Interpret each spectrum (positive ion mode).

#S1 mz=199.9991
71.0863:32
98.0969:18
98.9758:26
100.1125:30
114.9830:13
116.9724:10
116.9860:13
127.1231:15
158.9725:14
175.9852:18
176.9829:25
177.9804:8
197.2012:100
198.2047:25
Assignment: No confident formula. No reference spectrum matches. The spectrum may be mixed. RT = 5.9 min Energy setting: 30.

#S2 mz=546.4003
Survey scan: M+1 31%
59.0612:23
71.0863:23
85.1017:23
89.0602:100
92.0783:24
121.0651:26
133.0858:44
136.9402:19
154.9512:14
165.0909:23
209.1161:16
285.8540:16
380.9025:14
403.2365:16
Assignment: [M+NH4]+ of C29H52O8; a weak lead is CCCCCCCCCc1ccc(OCCOCCOCCOCCOCCOCCOCCO)cc1 or something close to it. RT = 5.9 min Energy setting: 30.
Candidates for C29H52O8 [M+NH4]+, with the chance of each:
- CCCCCCCCCc1ccc(OCCOCCOCCOCCOCCOCCOCCO)cc1 (41%)
- none of these (59%)

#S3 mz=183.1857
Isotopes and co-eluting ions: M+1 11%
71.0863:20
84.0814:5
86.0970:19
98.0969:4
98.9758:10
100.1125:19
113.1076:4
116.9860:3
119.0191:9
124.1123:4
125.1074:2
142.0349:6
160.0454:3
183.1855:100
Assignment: Neutral losses: C3H9N to 124.1123. C11H23N2+; most likely C11H22N2 as [M+H]+. No structure assigned. RT = 6.0 min Energy setting: 30.

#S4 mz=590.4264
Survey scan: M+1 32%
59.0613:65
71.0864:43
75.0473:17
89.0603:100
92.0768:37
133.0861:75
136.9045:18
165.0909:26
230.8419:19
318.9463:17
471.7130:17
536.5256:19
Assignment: Tentative composition C31H60NO9+. RT = 6.0 min Energy setting: 30.
Candidates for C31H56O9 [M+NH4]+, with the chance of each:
- CCCCCCCCCc1ccc(OCCOCCOCCOCCOCCOCCOCCOCCO)cc1 (29%)
- none of these (71%)

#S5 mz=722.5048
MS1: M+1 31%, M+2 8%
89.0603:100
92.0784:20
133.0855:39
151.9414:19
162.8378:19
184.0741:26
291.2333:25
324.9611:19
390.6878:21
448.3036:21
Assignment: C37H72NO12+; most likely C37H68O12 as [M+NH4]+. No structure assigned. RT = 6.0 min Energy setting: 30.
Candidates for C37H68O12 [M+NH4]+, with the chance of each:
- CCCCCCCCCc1ccc(OCCOCCOCCOCCOCCOCCOCCOCCOCCOCCOCCO)cc1 (20%)
- none of these (80%)

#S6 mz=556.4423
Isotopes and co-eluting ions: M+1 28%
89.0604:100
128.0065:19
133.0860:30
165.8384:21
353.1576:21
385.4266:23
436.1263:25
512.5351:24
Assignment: Tentative composition C28H62NO9+. RT = 6.0 min Energy setting: 30.

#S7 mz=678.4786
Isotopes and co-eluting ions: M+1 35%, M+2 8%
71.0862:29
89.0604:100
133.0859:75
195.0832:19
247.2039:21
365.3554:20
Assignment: [M+NH4]+ of C35H64O11; a weak lead is CCCCCCCCCc1ccc(OCCOCCOCCOCCOCCOCCOCCOCCOCCOCCO)cc1 or something close to it. Class: Phenol ethers. RT = 6.0 min Energy setting: 30.
Candidates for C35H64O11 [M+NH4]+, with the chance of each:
- CCCCCCCCCc1ccc(OCCOCCOCCOCCOCCOCCOCCOCCOCCOCCO)cc1 (29%)
- CCCCCCCCCc1ccccc1OCCOCCOCCOCCOCCOCCOCCOCCOCCOCCO (6%)
- none of these (65%)

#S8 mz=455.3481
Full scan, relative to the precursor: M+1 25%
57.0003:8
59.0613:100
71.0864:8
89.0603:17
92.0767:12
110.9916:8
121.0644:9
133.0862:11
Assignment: By mass alone: 133.0862 C6H13O3+, 89.0603 C4H9O2+. No confident formula. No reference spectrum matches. RT = 6.0 min Energy setting: 30.

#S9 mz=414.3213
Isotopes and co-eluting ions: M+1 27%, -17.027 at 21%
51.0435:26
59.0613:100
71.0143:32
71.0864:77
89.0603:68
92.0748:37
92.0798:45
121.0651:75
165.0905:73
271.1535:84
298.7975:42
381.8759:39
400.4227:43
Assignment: Tentative composition C23H44NO5+. This scan alone may not settle the call. RT = 6.0 min Energy setting: 30.

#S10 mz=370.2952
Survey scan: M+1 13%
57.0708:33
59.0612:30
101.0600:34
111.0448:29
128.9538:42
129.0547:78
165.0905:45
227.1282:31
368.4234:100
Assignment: Tentative composition C21H40NO4+. RT = 6.0 min Energy setting: 30.

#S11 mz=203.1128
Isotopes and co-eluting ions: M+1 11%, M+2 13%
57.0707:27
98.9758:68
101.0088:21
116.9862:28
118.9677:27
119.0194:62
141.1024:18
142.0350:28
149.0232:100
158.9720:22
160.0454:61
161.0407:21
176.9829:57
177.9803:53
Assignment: No confident formula. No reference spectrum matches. RT = 6.0 min Energy setting: 30.

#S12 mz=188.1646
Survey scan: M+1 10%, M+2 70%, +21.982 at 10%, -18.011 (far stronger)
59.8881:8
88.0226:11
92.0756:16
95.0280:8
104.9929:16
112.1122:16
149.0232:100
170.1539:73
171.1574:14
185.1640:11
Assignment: Neutral losses: H2O to 170.1539. The ion is C10H22NO2+. This scan alone may not settle the call. Some main peaks are unassigned, so the spectrum may be mixed. RT = 6.0 min Energy setting: 30.

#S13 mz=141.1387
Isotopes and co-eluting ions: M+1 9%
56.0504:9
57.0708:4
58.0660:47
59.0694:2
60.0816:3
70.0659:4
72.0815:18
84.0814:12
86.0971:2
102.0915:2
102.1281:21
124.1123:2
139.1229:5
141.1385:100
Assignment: C8H17N2+; most likely C8H16N2 as [M+H]+. No structure assigned. RT = 6.0 min Energy setting: 30.

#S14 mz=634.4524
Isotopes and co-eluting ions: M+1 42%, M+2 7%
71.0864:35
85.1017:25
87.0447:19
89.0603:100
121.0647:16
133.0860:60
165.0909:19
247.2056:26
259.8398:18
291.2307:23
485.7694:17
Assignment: [M+NH4]+ of C33H60O10; best candidate, uncertain: Nonoxynol-9, CCCCCCCCCc1ccc(OCCOCCOCCOCCOCCOCCOCCOCCOCCO)cc1. RT = 6.1 min Energy setting: 30.
Candidates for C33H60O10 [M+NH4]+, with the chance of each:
- Nonoxynol-9, CCCCCCCCCc1ccc(OCCOCCOCCOCCOCCOCCOCCOCCOCCO)cc1 (52%)
- CCCCCCC(C)(C)c1ccc(OCCOCCOCCOCCOCCOCCOCCOCCOCCO)cc1 (8%)
- CCC(C)CC(C)(CC)c1ccc(OCCOCCOCCOCCOCCOCCOCCOCCOCCO)cc1 (6%)
- CCC(C)CCC(CC)c1ccc(OCCOCCOCCOCCOCCOCCOCCOCCOCCO)cc1 (6%)
- none of these (28%)

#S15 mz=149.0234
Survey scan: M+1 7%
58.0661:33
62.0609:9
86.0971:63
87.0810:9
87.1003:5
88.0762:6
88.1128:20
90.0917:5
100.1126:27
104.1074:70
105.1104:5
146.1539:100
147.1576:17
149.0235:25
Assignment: No confident formula. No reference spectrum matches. RT = 6.1 min Energy setting: 30.

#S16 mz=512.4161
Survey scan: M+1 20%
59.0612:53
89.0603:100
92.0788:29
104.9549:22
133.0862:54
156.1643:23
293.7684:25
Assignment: C26H58NO8+; most likely C26H54O8 as [M+NH4]+. No structure assigned. This scan alone may not settle the call. RT = 6.1 min Energy setting: 30.
Candidates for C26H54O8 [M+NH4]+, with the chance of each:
- Dodecylheptaglycol, CCCCCCCCCCCCOCCOCCOCCOCCOCCOCCOCCO (41%)
- none of these (59%)

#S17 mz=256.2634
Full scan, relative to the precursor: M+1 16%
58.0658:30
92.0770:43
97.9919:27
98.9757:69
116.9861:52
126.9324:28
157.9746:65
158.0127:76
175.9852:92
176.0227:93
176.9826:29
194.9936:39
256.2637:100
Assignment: Tentative composition C16H34NO+. Another ion of the same compound would help confirm this. Some main peaks are unassigned, so the spectrum may be mixed. RT = 6.1 min Energy setting: 30.

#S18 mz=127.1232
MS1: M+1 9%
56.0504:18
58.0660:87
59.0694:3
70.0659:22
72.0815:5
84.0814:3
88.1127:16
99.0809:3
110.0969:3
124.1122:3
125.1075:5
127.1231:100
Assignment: C7H15N2+; most likely C7H14N2 as [M+H]+. No structure assigned. RT = 6.1 min Energy setting: 30.

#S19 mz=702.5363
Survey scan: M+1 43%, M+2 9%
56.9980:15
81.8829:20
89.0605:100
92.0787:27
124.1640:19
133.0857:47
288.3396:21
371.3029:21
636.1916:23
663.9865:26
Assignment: Tentative composition C35H76NO12+. This scan alone may not settle the call. RT = 6.1 min Energy setting: 30.

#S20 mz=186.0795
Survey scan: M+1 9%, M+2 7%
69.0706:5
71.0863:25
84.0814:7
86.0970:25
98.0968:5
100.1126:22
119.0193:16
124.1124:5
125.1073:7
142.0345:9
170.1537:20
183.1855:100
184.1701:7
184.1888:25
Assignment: By mass alone: 125.1073 C7H13N2+, 98.0968 C6H12N+, 84.0814 C5H10N+, 71.0863 C5H11+. No confident formula. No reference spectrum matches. RT = 6.1 min Energy setting: 30.

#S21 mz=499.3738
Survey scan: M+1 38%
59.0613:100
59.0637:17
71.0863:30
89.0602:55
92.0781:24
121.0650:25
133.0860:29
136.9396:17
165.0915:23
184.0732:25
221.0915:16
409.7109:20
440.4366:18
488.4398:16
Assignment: Tentative composition C27H51N2O6+. Another ion of the same compound would help confirm this. RT = 6.1 min Energy setting: 30.

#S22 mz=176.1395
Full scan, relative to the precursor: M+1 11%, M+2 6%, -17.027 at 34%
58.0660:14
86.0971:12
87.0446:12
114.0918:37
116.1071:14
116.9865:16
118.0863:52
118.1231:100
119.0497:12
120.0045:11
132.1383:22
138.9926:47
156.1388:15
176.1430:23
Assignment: By mass alone: 132.1383 C7H18NO+, 118.1231 C6H16NO+, 118.0863 C5H12NO2+, 116.1071 C6H14NO+, 114.0918 C6H12NO+. No confident formula. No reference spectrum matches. RT = 6.1 min Energy setting: 30.

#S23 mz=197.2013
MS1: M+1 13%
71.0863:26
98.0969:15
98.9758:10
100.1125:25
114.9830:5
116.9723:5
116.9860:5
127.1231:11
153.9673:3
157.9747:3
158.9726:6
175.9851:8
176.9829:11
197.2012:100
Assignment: Tentative composition C12H25N2+. The call may need more than this one scan. RT = 6.1 min Energy setting: 30.

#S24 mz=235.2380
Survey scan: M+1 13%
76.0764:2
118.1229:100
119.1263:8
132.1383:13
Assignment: Tentative composition C12H31N2O2+. The call may need more than this one scan. RT = 6.1 min Energy setting: 30.

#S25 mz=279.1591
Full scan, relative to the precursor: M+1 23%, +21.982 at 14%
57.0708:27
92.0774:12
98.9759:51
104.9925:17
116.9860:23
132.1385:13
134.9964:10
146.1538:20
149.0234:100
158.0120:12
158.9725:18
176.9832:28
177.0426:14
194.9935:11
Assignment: The ion is C16H23O4+. This scan alone may not settle the call. Some main peaks are unassigned, so the spectrum may be mixed. RT = 6.1 min Energy setting: 30.

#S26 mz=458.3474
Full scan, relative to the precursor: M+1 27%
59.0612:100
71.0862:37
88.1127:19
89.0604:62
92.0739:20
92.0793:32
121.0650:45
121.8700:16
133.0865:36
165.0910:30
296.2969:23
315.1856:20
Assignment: Neutral losses: C6H10O5 to 296.2969. Tentative composition C25H48NO6+. This scan alone may not settle the call. RT = 6.1 min Energy setting: 30.

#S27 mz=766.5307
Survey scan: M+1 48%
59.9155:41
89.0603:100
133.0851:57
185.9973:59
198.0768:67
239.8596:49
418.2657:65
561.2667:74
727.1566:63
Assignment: Tentative composition C39H76NO13+. This scan alone may not settle the call. RT = 6.1 min Energy setting: 30.

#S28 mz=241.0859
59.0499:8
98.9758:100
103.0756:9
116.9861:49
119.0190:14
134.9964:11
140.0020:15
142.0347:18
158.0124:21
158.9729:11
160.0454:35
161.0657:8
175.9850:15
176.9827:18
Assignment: By mass alone: 103.0756 C5H11O2+. No confident formula. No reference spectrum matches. The spectrum may be mixed. RT = 6.1 min Energy setting: 30.

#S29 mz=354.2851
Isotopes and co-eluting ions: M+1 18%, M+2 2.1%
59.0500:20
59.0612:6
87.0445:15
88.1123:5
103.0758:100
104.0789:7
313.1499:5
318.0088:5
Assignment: C17H40NO6+; most likely C17H36O6 as [M+NH4]+. No structure assigned. This scan alone may not settle the call. RT = 6.1 min Energy setting: 30.
Candidates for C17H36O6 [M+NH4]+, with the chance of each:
- CCCCOCCOCCOCOCCOCCOCCCC (38%)
- none of these (62%)

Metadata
Sample origin: Homo sapiens
Instrument: Thermo Q Exactive Orbitrap
Genotype: IFITM3 overexpression
Strain: THP1
Material: cultured cells
Sample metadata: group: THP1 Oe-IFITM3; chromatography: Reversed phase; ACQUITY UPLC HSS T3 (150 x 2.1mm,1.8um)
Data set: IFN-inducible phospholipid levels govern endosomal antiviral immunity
